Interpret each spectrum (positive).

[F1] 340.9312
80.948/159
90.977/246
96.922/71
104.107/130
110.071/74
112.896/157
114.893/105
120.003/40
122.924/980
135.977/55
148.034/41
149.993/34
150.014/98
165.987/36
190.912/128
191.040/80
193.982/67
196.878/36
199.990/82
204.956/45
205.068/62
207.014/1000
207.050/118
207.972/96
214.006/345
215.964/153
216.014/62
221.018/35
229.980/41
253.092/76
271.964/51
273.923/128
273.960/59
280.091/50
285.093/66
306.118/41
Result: Fragments with one fitting formula: 110.071 C5H8N3+, 104.107 C5H14NO+. Formula: undetermined. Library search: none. Eluted at 14 s.

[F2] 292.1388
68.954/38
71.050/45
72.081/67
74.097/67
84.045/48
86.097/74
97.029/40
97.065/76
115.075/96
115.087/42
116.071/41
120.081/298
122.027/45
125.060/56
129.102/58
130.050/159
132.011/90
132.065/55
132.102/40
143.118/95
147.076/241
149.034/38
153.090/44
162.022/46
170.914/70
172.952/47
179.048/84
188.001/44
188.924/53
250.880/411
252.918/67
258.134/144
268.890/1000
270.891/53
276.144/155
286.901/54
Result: Best ion formula, uncertain: C12H22NO7+. This scan alone may not settle the call. Some main peaks are unassigned, so the spectrum may be mixed. Eluted at 28 s.

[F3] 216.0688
55.055/43 (C4H7+ (C5H7NO3S lost))
55.935/41
61.040/63
70.066/60 (C4H8N+ (C5H6O3S lost))
71.050/100 (C4H7O+ (C5H7NO2S lost))
72.081/398 (C4H10N+ (C5H4O3S lost))
74.061/36
84.045/110 (C4H6NO+ (C5H8O2S lost))
84.081/57 (C5H10N+ (C4H4O3S lost))
86.060/120 (C4H8NO+ (C5H6O2S lost))
86.097/100 (C5H12N+ (C4H2O3S lost))
88.040/54 (C3H6NO2+ (C6H8OS lost))
91.889/45
95.049/66 (C6H7O+ (C3H7NO2S lost))
97.029/47 (C5H5O2+ (C4H9NOS lost))
97.065/62 (C6H9O+ (C3H5NO2S lost))
99.044/302 (C5H7O2+ (C4H7NOS lost))
107.073/38
112.076/67 (C6H10NO+ (C3H4O2S lost))
116.107/83 (C6H14NO+ (C3O2S lost))
128.951/79
129.102/72
130.050/57 (C5H8NO3+ (C4H6S lost))
138.055/1000 (C7H8NO2+ (C2H6OS lost))
139.058/72
139.075/65 (C8H11O2+ (CH3NOS lost))
143.168/45
153.078/390 (C8H11NO2+•)
158.886/40
169.061/92
171.112/39
171.149/46
171.922/42
176.972/71
188.924/67
216.068/46 (C9H14NO3S+ precursor)
Result: Ion C9H14NO3S+, likely [M+H]+ of C9H13NO3S; structure open. Eluted at 29 s.

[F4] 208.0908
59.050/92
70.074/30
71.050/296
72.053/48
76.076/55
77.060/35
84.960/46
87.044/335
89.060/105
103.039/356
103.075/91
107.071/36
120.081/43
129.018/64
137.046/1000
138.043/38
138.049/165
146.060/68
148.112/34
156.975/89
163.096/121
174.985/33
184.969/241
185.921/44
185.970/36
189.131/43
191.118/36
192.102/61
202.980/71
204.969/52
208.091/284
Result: Ion C9H11N4O2+, likely [M+H]+ of C9H10N4O2; structure open. The selected precursor is its M+1 isotope peak. Eluted at 35 s.

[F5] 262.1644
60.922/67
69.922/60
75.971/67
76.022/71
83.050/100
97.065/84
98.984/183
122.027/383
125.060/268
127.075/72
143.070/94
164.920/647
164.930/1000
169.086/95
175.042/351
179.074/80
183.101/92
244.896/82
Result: Best ion formula, uncertain: C12H24NO5+. This scan alone may not settle the call. Some main peaks are unassigned, so the spectrum may be mixed. Eluted at 47 s.

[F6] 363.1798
66.997/48
85.065/51 (C5H9O+)
87.045/111 (C4H7O2+)
89.060/144 (C4H9O2+)
90.977/99
93.031/50
93.070/70 (C7H9+)
95.086/68 (C7H11+)
97.065/55 (C6H9O+)
102.851/46
105.070/55 (C8H9+)
107.100/47
109.065/95 (C7H9O+)
115.076/46 (C6H11O2+)
121.065/57 (C8H9O+)
123.081/117 (C8H11O+)
127.112/60 (C8H15O+)
133.065/174 (C9H9O+)
133.086/59 (C6H13O3+)
135.081/79 (C9H11O+)
137.060/1000 (C8H9O2+ from *Cc1ccc(O)c(OC)c1)
138.063/66
148.043/85
149.096/82 (C10H13O+)
151.076/55 (C9H11O2+)
152.057/121
152.181/46
163.076/217 (C10H11O2+)
163.112/58 (C11H15O+)
175.076/62 (C11H11O2+ (C9H16O4 lost))
229.789/54
247.040/47
247.168/52
291.195/110 (C18H27O3+ (C2O3 lost))
343.299/53
363.177/100 (C20H27O6+ precursor)
Result: [M+H]+ of C20H26O6, probably Secoisolariciresinol, COc1cc(CC(CO)C(CO)Cc2ccc(O)c(OC)c2)ccc1O. Eluted at 173 s.
Ranked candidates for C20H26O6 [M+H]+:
- 80% Secoisolariciresinol, COc1cc(CC(CO)C(CO)Cc2ccc(O)c(OC)c2)ccc1O
- 4% Tetrahydrodehydrodiconiferyl alcohol, COc1cc(CC(CO)c2cc(CCCO)cc(OC)c2O)ccc1O
- 16% none of these

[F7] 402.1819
58.042/55
73.029/253 (C3H5O2+)
80.055/119
87.044/103 (C4H7O2+)
89.060/1000
90.063/77
96.081/34
102.068/142
110.097/111 (C7H12N+)
124.081/69
133.086/529
134.089/55
146.093/31
155.099/65 (C8H12FN2+)
177.112/134
199.125/46 (C10H16FN2O+)
221.138/48
231.092/32
261.103/112 (C14H14FN2O2+ (C7H11NO2 lost))
305.092/35
358.192/141 (C20H25FN3O2+ (CO2 lost))
359.195/41
382.175/44 (C21H24N3O4+ (HF lost))
402.182/854 (C21H25FN3O4+ precursor)
Result: [M+H]+ of C21H24FN3O4; best candidate, uncertain: moxifloxacin, COc1c(N2CC3CCCNC3C2)c(F)cc2c(=O)c(C(=O)O)cn(C3CC3)c12. Another ion of the same compound would help confirm this. Eluted at 177 s.

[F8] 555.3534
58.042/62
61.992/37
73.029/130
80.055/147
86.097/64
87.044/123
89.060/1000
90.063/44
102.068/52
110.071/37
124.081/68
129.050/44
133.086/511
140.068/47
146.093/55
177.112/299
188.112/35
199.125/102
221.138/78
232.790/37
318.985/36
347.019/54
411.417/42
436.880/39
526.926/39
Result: Fragments with one fitting formula: 133.086 C6H13O3+, 89.060 C4H9O2+, 87.044 C4H7O2+, 86.097 C5H12N+. Formula: undetermined. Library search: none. Eluted at 192 s.

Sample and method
Source: Homo sapiens
MS platform: Q Exactive
Study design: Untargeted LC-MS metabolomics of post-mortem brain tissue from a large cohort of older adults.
Run details: material: brain tissue
Project: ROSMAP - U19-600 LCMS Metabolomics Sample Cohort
Tags: brain
Repository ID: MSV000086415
